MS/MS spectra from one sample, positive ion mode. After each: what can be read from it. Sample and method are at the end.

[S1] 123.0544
78.033   4 "C5H4N+", 79.041   4, 80.049   85 "C5H6N+", 96.045   21 "C5H6NO+", 96.994   3, 105.043   3, 106.027   9, 123.055   100 "precursor"
Call: Likely Nicotinamide, NC(=O)c1cccnc1 (C6H6N2O, [M+H]+). Class: Pyridines and derivatives. tR 2.2 min.
Structure candidates for C6H6N2O [M+H]+, most likely first: 90% Nicotinamide, NC(=O)c1cccnc1 | 10% none of these

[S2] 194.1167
79.052   8, 84.955   3, 90.902   5, 90.946   8, 93.056   6, 102.969   15, 107.047   53 "C7H7O+", 119.000   10, 135.043   100 "C8H7O2+", 136.054   8, 141.986   7, 146.956   9, 146.993   7, 174.894   8, 184.959   8, 194.117   39 "precursor"
Call: The ion is C11H16NO2+. This scan alone may not settle the call. tR 2.2 min.

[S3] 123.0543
78.034   13 "C5H4N+", 80.008   6, 80.048   91 "C5H6N+", 88.997   6, 95.085   5, 96.043   28 "C5H6NO+", 97.005   3, 123.055   100 "precursor"
Call: Likely Nicotinamide, NC(=O)c1cccnc1 (C6H6N2O, [M+H]+). Class: Pyridines and derivatives. tR 2.1 min.
Structure candidates for C6H6N2O [M+H]+, most likely first: 88% Nicotinamide, NC(=O)c1cccnc1 | 12% none of these

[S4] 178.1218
84.960   5, 90.952   2, 91.053   100 "C7H7+", 92.055   2, 92.997   1, 96.937   3, 99.003   2, 102.017   3, 105.071   2, 108.957   2, 119.049   28 "C8H7O+", 133.038   2, 161.018   3, 168.019   2, 178.122   22 "precursor"
Call: The ion is C11H16NO+. This scan alone may not settle the call. tR 2.2 min.
Structure candidates for C11H16NO [M]+, most likely first: 18% (2-formylphenyl)methyl-trimethylazanium, C[N+](C)(C)Cc1ccccc1C=O | 16% trimethyl(phenacyl)azanium, C[N+](C)(C)CC(=O)c1ccccc1 | 10% trimethyl-(4-methylbenzoyl)azanium, Cc1ccc(C(=O)[N+](C)(C)C)cc1 | 56% none of these

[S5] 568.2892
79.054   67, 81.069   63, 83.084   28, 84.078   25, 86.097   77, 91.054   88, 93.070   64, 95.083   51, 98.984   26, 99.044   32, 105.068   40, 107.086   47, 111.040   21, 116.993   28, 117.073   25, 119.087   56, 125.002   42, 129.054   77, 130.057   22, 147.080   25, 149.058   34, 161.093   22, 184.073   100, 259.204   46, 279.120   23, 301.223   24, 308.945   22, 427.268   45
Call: Mass differences fit C2H8NO4P to 427.268. Low-mass fragments fit 107.086 C8H11+, 93.070 C7H9+, 91.054 C7H7+, 86.097 C5H12N+, 83.084 C6H11+, 81.069 C6H9+, 79.054 C6H7+. Possible markers: 91.054 (benzyl or tropylium). tR 2.6 min.

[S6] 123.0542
78.034   13 "C5H4N+", 80.049   56 "C5H6N+", 96.043   5 "C5H6NO+", 105.034   3, 123.054   100 "precursor"
Call: Likely Nicotinamide, NC(=O)c1cccnc1 (C6H6N2O, [M+H]+). Class: Pyridines and derivatives. tR 2.2 min.
Structure candidates for C6H6N2O [M+H]+, most likely first: 89% Nicotinamide, NC(=O)c1cccnc1 | 11% none of these

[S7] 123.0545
78.033   3, 80.049   100 "C5H6N+", 81.054   6, 95.060   4 "C5H7N2+", 95.085   2, 96.042   11, 105.048   4, 123.053   68 "precursor"
Call: Likely Nicotinamide, NC(=O)c1cccnc1 (C6H6N2O, [M+H]+). tR 2.1 min.
Structure candidates for C6H6N2O [M+H]+, most likely first: 89% Nicotinamide, NC(=O)c1cccnc1 | 11% none of these

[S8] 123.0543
78.031   14, 79.039   4, 80.049   72 "C5H6N+", 81.052   13, 95.050   6, 96.044   50 "C5H6NO+", 99.005   3, 105.036   4, 123.054   100 "precursor"
Call: Likely Nicotinamide, NC(=O)c1cccnc1 (C6H6N2O, [M+H]+). This scan alone may not settle the call. tR 2.2 min.
Structure candidates for C6H6N2O [M+H]+, most likely first: 76% Nicotinamide, NC(=O)c1cccnc1 | 24% none of these

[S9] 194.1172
80.943   7, 81.068   4, 91.053   4, 102.962   6, 105.035   3, 106.071   4, 107.048   100 "C7H7O+", 108.049   8, 108.977   4, 119.047   3, 134.067   3, 135.043   91 "C8H7O2+", 136.043   11, 142.120   4, 153.023   6, 165.993   3, 168.923   4, 181.042   3, 194.118   24 "precursor"
Call: The ion is C11H16NO2+. This scan alone may not settle the call. tR 2.2 min.

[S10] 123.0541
80.049   82 "C5H6N+", 81.049   9, 84.960   4, 96.042   18 "C5H6NO+", 104.964   4, 105.044   7 "C6H5N2+", 123.054   100 "precursor"
Call: Likely Nicotinamide, NC(=O)c1cccnc1 (C6H6N2O, [M+H]+). Class: Pyridines and derivatives. tR 2.2 min.
Structure candidates for C6H6N2O [M+H]+, most likely first: 88% Nicotinamide, NC(=O)c1cccnc1 | 12% none of these

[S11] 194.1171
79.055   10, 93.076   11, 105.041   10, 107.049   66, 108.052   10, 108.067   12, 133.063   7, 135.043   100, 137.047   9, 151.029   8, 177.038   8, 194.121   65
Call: Ranked ion formulas (unconfirmed): C11H16NO2+, score 0.66. The first would be C11H15NO2 as [M+H]+. Under C11H16NO2+: fragment formulas: 135.043 C8H7O2+, 133.063 C9H9O+, 107.049 C7H7O+. Mass differences fit C3H9N to 135.043. tR 2.2 min.

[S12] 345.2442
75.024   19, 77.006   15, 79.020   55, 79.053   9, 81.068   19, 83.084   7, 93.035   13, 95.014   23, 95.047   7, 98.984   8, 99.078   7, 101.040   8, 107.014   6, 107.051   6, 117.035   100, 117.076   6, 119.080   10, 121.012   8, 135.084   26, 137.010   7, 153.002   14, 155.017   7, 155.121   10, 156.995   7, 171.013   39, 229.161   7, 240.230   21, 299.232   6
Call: Tentative composition C22H33O3+. This scan alone may not settle the call. Some main peaks are unassigned, so the spectrum may be mixed. tR 2.6 min.

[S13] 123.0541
78.031   10, 80.049   100 "C5H6N+", 81.047   8, 96.041   17, 123.055   98 "precursor"
Call: Likely Nicotinamide, NC(=O)c1cccnc1 (C6H6N2O, [M+H]+). This scan alone may not settle the call. tR 2.1 min.
Structure candidates for C6H6N2O [M+H]+, most likely first: 71% Nicotinamide, NC(=O)c1cccnc1 | 29% none of these

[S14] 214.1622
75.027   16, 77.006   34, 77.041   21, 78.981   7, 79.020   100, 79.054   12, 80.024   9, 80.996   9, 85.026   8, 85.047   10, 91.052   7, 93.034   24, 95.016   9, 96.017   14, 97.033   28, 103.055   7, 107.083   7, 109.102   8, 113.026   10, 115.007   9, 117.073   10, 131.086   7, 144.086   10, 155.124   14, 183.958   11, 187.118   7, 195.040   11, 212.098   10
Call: Unknown. tR 2.5 min.

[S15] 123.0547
78.031   6, 80.049   55 "C5H6N+", 81.051   4, 96.045   20, 101.953   3, 105.042   3, 106.023   2, 123.055   100 "precursor"
Call: Tentatively Nicotinamide, NC(=O)c1cccnc1 (C6H6N2O, [M+H]+). This scan alone may not settle the call. tR 2.1 min.
Structure candidates for C6H6N2O [M+H]+, most likely first: 65% Nicotinamide, NC(=O)c1cccnc1 | 35% none of these

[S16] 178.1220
90.949   3, 91.054   100 "C7H7+", 92.056   13, 111.020   5, 114.971   5, 119.048   38 "C8H7O+", 120.053   15, 131.979   7, 140.967   7, 143.973   4, 146.959   6, 154.939   7, 178.120   26 "precursor"
Call: The ion is C11H16NO+. This scan alone may not settle the call. tR 2.2 min.

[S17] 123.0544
80.049   54 "C5H6N+", 81.056   3, 95.059   4 "C5H7N2+", 96.044   24 "C5H6NO+", 106.030   2, 123.054   100 "precursor"
Call: Likely Nicotinamide, NC(=O)c1cccnc1 (C6H6N2O, [M+H]+). Class: Pyridines and derivatives. tR 2.1 min.
Structure candidates for C6H6N2O [M+H]+, most likely first: 88% Nicotinamide, NC(=O)c1cccnc1 | 12% none of these

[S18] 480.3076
79.053   13 "C6H7+", 81.069   30 "C6H9+", 83.082   7, 84.079   16 "C5H10N+", 86.097   16, 91.052   8 "C7H7+", 93.070   22 "C7H9+", 95.083   17, 97.064   11 "C6H9O+", 107.086   6, 109.099   6 "C8H13+", 111.079   12 "C7H11O+", 118.123   6, 123.060   6, 123.081   10 "C8H11O+", 123.116   7 "C9H15+", 135.110   7, 159.117   8 "C12H15+", 162.070   8, 165.070   6, 184.074   8, 185.050   6, 252.139   6, 308.293   10 "C20H38NO+", 337.273   65 "C21H37O3+", 338.269   6 "C20H36NO3+", 339.288   100 "C21H39O3+", 340.293   10
Call: Tentative composition C23H47NO7P+. Class: Glycerophospholipids. tR 2.6 min.

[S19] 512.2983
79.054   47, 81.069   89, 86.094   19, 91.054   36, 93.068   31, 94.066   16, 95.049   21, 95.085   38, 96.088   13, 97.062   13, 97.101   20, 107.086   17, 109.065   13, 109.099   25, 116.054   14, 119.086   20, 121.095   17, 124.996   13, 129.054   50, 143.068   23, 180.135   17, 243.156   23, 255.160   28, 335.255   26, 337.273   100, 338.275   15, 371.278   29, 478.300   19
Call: Ranked ion formulas (unconfirmed): C23H47NO9P+, score 0.39; C30H42NO6+, score 0.32. Mass differences fit C2H8NO4P to 371.278. Low-mass fragments fit 119.086 C9H11+, 109.065 C7H9O+, 107.086 C8H11+, 97.101 C7H13+, 95.085 C7H11+, 95.049 C6H7O+, 91.054 C7H7+, 81.069 C6H9+, 79.054 C6H7+. Possible markers: 91.054 (benzyl or tropylium). tR 2.6 min.

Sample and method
Organism or sample type: Mus musculus
Acquired on: maXis
Study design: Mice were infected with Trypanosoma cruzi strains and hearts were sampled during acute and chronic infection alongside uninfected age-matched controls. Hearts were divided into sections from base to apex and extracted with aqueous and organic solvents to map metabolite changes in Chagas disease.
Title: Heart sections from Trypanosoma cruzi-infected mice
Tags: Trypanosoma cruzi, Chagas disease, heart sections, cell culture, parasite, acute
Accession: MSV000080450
